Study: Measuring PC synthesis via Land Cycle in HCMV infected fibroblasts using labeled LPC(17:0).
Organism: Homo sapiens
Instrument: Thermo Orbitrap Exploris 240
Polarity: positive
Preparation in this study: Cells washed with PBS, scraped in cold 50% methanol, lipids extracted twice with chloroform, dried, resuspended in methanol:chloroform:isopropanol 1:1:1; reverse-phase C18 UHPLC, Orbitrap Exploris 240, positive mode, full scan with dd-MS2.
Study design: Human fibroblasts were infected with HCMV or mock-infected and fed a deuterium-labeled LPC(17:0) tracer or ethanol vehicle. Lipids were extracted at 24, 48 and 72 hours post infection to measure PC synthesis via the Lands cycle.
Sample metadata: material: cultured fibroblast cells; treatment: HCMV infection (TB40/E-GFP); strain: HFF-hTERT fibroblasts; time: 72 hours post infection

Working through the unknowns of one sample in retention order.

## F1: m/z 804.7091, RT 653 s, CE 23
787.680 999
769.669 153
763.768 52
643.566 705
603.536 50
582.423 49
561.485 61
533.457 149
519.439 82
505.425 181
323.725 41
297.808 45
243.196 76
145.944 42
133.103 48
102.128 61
Ion formula probably C50H94NO6+.
Fragment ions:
- m/z 787.680 C50H91O6+ (loss of NH3)
- m/z 769.669 C50H89O5+ (loss of H2O + NH3)
- m/z 643.566 C42H75O4+ (loss of C8H19NO2)
- m/z 603.536 C39H71O4+
- m/z 533.457 C34H61O4+
- m/z 519.439 C33H59O4+
- m/z 505.425 C32H57O4+
- m/z 243.196 C14H27O3+

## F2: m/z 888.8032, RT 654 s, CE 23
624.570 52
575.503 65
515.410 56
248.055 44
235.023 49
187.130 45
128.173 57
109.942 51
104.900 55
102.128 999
Ion formula probably C56H106NO6+. A better scan would help confirm this.
Fragment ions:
- m/z 575.503 C37H67O4+

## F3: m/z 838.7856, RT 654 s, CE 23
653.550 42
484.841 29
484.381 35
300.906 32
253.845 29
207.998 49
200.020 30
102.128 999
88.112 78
Ion formula probably C52H104NO6+.

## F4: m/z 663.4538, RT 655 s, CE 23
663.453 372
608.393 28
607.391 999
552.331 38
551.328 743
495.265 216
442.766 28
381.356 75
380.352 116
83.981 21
[M+H]+ of C42H63O4P, probably Tris(2,4-di-tert-butylphenyl)phosphate, CC(C)(C)c1ccc(OP(=O)(Oc2ccc(C(C)(C)C)cc2C(C)(C)C)Oc2ccc(C(C)(C)C)cc2C(C)(C)C)c(C(C)(C)C)c1. Likely class: Organic phosphoric acids and derivatives.
Chance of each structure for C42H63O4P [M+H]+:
- Tris(2,4-di-tert-butylphenyl)phosphate, CC(C)(C)c1ccc(OP(=O)(Oc2ccc(C(C)(C)C)cc2C(C)(C)C)Oc2ccc(C(C)(C)C)cc2C(C)(C)C)c(C(C)(C)C)c1 78%
- something else 22%
Fragment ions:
- m/z 663.453 C42H64O4P+ (precursor)
- m/z 607.391 C38H56O4P+ (loss of C4H8)
- m/z 551.328 C34H48O4P+ (loss of C8H16)
- m/z 495.265 C30H40O4P+ (loss of C12H24)

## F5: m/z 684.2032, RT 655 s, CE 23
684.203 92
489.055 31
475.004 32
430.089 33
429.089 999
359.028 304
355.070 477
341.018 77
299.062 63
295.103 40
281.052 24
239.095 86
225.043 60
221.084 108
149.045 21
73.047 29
Reads as siloxane background ion.

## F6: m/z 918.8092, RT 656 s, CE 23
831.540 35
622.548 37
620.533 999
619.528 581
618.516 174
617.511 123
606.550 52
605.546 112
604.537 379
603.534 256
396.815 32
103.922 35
No formula scored well. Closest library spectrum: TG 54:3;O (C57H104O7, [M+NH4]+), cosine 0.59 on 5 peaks; too weak to name it.

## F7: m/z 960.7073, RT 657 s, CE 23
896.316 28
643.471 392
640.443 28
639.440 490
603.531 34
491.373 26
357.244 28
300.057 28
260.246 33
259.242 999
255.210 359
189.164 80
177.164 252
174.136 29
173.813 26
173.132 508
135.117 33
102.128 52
Ion formula probably C63H94NO6+.
Fragment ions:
- m/z 643.471 C43H63O4+
- m/z 639.440 C43H59O4+
- m/z 259.242 C19H31+
- m/z 255.210 C19H27+
- m/z 189.164 C14H21+
- m/z 177.164 C13H21+
- m/z 173.132 C13H17+

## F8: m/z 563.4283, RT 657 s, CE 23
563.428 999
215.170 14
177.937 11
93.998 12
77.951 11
Ion formula probably C32H60NaO6+. A better scan would help confirm this.

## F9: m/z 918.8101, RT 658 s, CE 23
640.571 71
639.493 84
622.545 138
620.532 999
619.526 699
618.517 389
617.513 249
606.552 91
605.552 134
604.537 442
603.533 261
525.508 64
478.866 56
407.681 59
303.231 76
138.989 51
No formula scored well. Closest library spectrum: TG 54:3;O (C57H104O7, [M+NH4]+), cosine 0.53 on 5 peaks; too weak to name it.

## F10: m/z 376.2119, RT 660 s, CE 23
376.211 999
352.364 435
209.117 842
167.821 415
Ion formula probably C21H30NO5+. A better scan would help confirm this.

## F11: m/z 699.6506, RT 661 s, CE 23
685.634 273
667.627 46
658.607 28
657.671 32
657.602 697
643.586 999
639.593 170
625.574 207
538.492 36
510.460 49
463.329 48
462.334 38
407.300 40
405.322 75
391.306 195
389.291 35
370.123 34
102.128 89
Mass differences fit C3H6 to 657.602, C4H8 to 643.586. Tentative formulas, best first: C43H87O6+, score 0.79; C44H83N4O2+, score 0.10. Top candidate: [M+H]+ of C43H86O6. Under C43H87O6+: peaks explained: 685.634 C42H85O6+, 657.602 C40H81O6+, 643.586 C39H79O6+, 639.593 C40H79O5+, 405.322 C22H45O6+, 391.306 C21H43O6+. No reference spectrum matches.

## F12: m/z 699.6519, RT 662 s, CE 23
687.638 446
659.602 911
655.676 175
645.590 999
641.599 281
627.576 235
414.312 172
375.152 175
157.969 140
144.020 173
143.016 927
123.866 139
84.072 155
Reads as inorganic or metal-containing ion.

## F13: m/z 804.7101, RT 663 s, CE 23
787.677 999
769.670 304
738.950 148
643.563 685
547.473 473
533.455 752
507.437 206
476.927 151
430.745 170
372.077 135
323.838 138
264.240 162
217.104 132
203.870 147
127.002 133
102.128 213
Ion formula probably C50H94NO6+. A better scan would help confirm this.

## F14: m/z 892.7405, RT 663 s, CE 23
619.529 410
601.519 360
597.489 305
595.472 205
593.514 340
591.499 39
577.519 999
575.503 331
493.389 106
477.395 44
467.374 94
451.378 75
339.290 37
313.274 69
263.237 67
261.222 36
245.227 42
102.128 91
Ion formula probably C57H98NO6+. The spectrum may be mixed.
Fragment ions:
- m/z 619.529 C39H71O5+
- m/z 601.519 C39H69O4+
- m/z 597.489 C39H65O4+
- m/z 595.472 C39H63O4+
- m/z 593.514 C37H69O5+
- m/z 577.519 C37H69O4+
- m/z 575.503 C37H67O4+
- m/z 493.389 C30H53O5+
- m/z 467.374 C28H51O5+
- m/z 451.378 C28H51O4+
- m/z 313.274 C19H37O3+
- m/z 263.237 C18H31O+
- m/z 245.227 C18H29+

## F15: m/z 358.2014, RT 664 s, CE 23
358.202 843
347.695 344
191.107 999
Ion formula probably C21H28NO4+. A better scan would help confirm this.
Fragment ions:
- m/z 358.202 C21H28NO4+ (precursor)
- m/z 191.107 C12H15O2+ (loss of C9H13NO2)

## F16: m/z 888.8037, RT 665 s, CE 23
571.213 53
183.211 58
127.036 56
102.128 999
Ion formula probably C56H106NO6+. A better scan would help confirm this.
Fragment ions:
- m/z 183.211 C13H27+

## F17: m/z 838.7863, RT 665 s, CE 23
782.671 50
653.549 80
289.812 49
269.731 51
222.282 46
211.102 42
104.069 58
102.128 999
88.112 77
Ion formula probably C52H104NO6+.

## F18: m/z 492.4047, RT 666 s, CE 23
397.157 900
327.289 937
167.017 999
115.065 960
Composition C30H54NO4+; not identified further. A better scan would help confirm this. Much of the strong signal is not assigned to this ion.

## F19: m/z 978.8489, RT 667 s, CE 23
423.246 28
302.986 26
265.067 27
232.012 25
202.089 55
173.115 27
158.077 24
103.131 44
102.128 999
Ion formula probably C63H112NO6+. A better scan would help confirm this.

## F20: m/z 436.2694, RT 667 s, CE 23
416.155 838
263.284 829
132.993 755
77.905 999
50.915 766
Ion formula probably C24H38NO6+. Much of the strong signal is not assigned to this ion.

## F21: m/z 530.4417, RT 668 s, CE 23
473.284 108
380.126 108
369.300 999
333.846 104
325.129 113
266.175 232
Ion formula probably C30H60NO6+.
Fragment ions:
- m/z 369.300 C22H41O4+ (loss of C8H19NO2)
- m/z 266.175 C15H24NO3+

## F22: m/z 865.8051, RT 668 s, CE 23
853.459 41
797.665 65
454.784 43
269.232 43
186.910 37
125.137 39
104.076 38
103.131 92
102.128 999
Composition C54H106NO6+; not identified further. What was isolated is the M+1 isotope of that ion.

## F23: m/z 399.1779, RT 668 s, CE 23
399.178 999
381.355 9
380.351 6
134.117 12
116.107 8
Ion formula probably C21H28NaO6+. This ion alone may not settle the call.

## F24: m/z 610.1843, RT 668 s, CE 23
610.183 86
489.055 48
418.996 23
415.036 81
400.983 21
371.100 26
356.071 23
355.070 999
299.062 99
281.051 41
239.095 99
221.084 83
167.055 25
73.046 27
Reads as siloxane background ion.

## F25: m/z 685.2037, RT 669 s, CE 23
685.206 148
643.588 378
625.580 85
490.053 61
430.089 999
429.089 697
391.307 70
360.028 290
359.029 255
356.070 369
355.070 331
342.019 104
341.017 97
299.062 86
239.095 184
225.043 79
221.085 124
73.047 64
Reads as siloxane background ion. A better scan would help confirm this. The spectrum may be mixed.
